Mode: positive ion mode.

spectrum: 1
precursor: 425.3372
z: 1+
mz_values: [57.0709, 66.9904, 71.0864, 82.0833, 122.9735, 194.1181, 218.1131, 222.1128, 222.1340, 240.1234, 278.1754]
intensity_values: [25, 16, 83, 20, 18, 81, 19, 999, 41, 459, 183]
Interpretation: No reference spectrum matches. Formula candidates: C24H45N2O4+ 0.55. The first would be C24H44N2O4 as [M+H]+. If C24H45N2O4+: fragments: 240.1234 C12H18NO4+, 222.1128 C12H16NO3+, 194.1181 C11H16NO2+, 71.0864 C5H11+. RT 12.1 min.

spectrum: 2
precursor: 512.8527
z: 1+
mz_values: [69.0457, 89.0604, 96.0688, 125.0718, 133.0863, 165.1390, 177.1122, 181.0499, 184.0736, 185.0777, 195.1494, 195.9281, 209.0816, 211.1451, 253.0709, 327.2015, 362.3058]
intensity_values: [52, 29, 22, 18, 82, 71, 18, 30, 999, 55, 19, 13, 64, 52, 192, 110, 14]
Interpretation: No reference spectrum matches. Formula: undetermined. Small ions: 165.1390 C10H17N2+, 133.0863 C6H13O3+. RT 12.2 min.

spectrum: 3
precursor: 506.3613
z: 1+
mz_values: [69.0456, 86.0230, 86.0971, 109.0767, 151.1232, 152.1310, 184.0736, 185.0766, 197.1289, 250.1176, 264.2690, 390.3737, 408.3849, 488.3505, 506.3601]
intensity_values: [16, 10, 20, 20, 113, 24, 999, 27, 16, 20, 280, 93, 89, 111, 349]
annotation: [null, null, null, null, null, null, null, null, null, null, "C18H34N+", null, "C26H50NO2+ loss of H3PO4", "C26H51NO5P+ loss of H2O", "C26H53NO6P+ precursor"]
Interpretation: Probably CerP 26:1;O2, C26H52NO6P, as [M+H]+. A better scan would help confirm this. RT 12.2 min.

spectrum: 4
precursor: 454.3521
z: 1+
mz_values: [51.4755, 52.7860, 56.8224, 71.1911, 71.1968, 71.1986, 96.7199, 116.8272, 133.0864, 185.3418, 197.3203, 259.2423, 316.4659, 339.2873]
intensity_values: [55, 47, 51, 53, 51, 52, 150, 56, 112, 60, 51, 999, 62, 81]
annotation: [null, null, null, null, null, null, null, null, null, null, null, "C19H31+ loss of C7H17NO5", null, null]
Interpretation: C26H48NO5+; most likely C26H44O5 as [M+NH4]+. No structure assigned. A better scan would help confirm this. RT 12.5 min.

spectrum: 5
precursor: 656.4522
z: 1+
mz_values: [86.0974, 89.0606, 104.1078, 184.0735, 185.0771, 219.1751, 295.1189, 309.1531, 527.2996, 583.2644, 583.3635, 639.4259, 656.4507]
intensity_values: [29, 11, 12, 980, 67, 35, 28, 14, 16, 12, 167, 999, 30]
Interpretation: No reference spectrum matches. Formula candidates: C39H62NO7+ 0.90. If C39H62NO7+: fragment formulas: 639.4259 C39H59O7+, 583.3635 C35H51O7+. Precursor loses NH3 to 639.4259. RT 12.7 min.

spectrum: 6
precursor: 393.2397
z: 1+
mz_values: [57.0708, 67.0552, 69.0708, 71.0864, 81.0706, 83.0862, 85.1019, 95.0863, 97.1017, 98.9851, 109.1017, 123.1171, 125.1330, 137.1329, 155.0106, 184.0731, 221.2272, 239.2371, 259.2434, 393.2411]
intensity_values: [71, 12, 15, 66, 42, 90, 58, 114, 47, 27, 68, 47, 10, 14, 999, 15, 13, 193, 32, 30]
annotation: ["C4H9+", null, null, "C5H11+", "C6H9+", "C6H11+", "C6H13+", "C7H11+", "C7H13+", null, "C8H13+", "C9H15+", null, null, "C3H8O5P+", null, null, "C16H31O+ loss of C3H7O5P", null, "C19H38O6P+ precursor"]
Interpretation: Ion formula probably C19H38O6P+. Likely class: Glycerophospholipids. RT 12.7 min.
Ranked candidates for C19H37O6P [M+H]+: CPA(16:0/0:0), CCCCCCCCCCCCCCCC(=O)OCC1COP(=O)(O)O1: 0.26 | not listed: 0.74

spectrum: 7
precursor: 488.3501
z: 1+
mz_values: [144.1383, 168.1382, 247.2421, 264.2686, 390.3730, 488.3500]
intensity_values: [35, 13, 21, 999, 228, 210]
annotation: [null, null, null, "C18H34N+", "C26H48NO+ loss of H3PO4", "C26H51NO5P+ precursor"]
Interpretation: Probably CerP 26:1;O2, C26H52NO6P, as [M+H-H2O]+. RT 12.7 min.

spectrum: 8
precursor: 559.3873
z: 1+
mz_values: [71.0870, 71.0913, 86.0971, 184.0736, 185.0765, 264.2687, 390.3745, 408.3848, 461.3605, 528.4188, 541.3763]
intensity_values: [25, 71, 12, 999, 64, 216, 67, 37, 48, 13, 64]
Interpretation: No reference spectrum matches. Formula candidates: C29H56N2O6P+ 0.18. RT 12.8 min.

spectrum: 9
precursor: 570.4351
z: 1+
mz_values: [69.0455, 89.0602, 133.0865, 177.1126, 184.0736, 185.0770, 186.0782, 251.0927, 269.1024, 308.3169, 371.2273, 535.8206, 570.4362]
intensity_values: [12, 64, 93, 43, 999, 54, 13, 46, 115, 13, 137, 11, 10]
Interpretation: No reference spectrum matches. Formula: undetermined. Small ions: 133.0865 C6H13O3+, 89.0602 C4H9O2+. RT 12.9 min.

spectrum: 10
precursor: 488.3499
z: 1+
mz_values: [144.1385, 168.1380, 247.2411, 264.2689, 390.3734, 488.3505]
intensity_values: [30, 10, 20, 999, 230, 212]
annotation: [null, null, null, "C18H34N+", "C26H48NO+ loss of H3PO4", "C26H51NO5P+ precursor"]
Interpretation: Ion formula probably C26H51NO5P+. Likely class: Sphingolipids. RT 13.1 min.

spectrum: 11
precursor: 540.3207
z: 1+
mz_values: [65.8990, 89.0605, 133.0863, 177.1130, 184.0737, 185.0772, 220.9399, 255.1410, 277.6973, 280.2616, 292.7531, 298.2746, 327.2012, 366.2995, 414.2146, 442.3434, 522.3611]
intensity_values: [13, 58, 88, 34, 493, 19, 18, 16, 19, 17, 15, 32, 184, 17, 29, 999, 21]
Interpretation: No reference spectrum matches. Formula: undetermined. Precursor loses H3PO4 to 442.3434. Small ions: 133.0863 C6H13O3+, 89.0605 C4H9O2+. RT 13.4 min.

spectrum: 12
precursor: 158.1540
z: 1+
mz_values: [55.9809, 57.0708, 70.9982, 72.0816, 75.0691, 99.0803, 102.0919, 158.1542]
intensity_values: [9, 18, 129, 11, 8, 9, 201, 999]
annotation: [null, "C4H9+ loss of C5H11NO", null, "C4H10N+ loss of C5H10O", null, "C6H11O+ loss of C3H9N", "C5H12NO+ loss of C4H8", "C9H20NO+ precursor"]
Interpretation: C9H20NO+; most likely C9H19NO as [M+H]+. No structure assigned. RT 13.4 min.

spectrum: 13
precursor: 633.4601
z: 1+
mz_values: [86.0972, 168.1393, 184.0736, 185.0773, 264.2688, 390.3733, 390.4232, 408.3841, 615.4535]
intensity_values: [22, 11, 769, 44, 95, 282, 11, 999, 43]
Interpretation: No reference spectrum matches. Formula candidates: C33H66N2O7P+ 0.17. RT 13.5 min.

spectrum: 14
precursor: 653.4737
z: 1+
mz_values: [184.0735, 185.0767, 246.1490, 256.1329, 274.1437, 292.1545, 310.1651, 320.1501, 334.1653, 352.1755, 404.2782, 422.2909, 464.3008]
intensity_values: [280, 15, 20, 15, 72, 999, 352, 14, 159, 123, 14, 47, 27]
annotation: [null, null, null, null, "C16H20NO3+", "C16H22NO4+", "C16H24NO5+", null, "C18H24NO5+", "C18H26NO6+", null, "C24H40NO5+", null]
Interpretation: Ion formula probably C36H65N2O8+. RT 13.5 min.

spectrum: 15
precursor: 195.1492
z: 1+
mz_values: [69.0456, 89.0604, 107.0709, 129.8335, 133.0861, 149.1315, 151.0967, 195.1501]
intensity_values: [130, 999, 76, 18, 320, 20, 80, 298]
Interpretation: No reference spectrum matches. Formula: undetermined. RT 13.6 min.

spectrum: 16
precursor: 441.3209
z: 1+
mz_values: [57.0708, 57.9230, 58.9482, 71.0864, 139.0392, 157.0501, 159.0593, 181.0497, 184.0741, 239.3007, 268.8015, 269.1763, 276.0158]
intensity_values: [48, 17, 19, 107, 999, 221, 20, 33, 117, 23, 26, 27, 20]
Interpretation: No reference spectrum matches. Formula: undetermined. Small ions: 157.0501 C7H9O4+, 139.0392 C7H7O3+. RT 13.6 min.

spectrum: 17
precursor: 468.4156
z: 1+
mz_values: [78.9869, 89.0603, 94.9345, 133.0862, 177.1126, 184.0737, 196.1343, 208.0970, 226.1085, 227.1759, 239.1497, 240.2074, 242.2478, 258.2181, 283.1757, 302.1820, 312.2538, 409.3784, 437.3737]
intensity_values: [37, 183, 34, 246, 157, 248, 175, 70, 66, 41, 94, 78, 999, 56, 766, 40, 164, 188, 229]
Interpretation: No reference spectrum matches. Formula: undetermined. Precursor loses CH5N to 437.3737. Small ions: 133.0862 C6H13O3+, 89.0603 C4H9O2+. Often a marker: 133.0862 (polyethylene glycol unit), 89.0603 (polyethylene glycol unit); isomers are possible. RT 13.7 min.

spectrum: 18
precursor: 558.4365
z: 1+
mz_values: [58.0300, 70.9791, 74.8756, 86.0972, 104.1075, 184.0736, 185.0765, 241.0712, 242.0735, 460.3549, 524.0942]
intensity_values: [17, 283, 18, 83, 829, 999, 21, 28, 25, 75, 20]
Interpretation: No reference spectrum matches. Formula: undetermined. Small ions: 104.1075 C5H14NO+, 86.0972 C5H12N+. Often a marker: 104.1075 (choline); isomers are possible. RT 13.8 min.

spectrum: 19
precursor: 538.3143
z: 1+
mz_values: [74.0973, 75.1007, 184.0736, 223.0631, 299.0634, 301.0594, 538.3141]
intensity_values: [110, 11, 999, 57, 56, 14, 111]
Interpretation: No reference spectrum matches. Formula candidates: C25H49NO9P+ 0.18. RT 13.9 min.

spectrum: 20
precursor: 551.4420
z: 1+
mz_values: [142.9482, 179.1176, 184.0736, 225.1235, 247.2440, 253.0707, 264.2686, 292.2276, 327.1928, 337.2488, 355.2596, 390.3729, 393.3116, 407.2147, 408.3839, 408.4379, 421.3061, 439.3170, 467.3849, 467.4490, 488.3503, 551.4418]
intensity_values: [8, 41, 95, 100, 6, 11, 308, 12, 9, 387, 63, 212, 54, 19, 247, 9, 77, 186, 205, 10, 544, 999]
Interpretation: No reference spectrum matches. Formula candidates: C32H59N2O5+ 0.71. If C32H59N2O5+: assigned ions: 467.3849 C27H51N2O4+, 439.3170 C24H43N2O5+, 421.3061 C24H41N2O4+, 408.3839 C26H50NO2+, 393.3116 C23H41N2O3+, 390.3729 C26H48NO+, 355.2596 C19H35N2O4+, 337.2488 C19H33N2O3+, 264.2686 C18H34N+, 225.1235 C11H17N2O3+, 179.1176 C10H15N2O+. RT 14.1 min.

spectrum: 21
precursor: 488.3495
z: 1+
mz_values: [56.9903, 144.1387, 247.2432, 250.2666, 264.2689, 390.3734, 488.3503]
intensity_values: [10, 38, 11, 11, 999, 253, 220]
annotation: [null, null, null, null, "C18H34N+", "C26H48NO+ loss of H3PO4", "C26H51NO5P+ precursor"]
Interpretation: Probably CerP 26:1;O2, C26H52NO6P, as [M+H-H2O]+. RT 14.3 min.

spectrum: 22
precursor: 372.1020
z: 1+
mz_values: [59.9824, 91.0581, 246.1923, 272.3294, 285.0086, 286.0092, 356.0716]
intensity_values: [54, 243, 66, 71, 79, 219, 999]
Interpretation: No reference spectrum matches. Formula candidates: C18H18N3O4S+ 0.17. RT 14.5 min.

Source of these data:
Instrument: Q Exactive
Material: lipid standard mix
Run type: standard
Title: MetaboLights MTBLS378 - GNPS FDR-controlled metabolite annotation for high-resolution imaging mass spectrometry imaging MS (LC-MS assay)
Tags: GNPS Metabolomics MetaboLights
MassIVE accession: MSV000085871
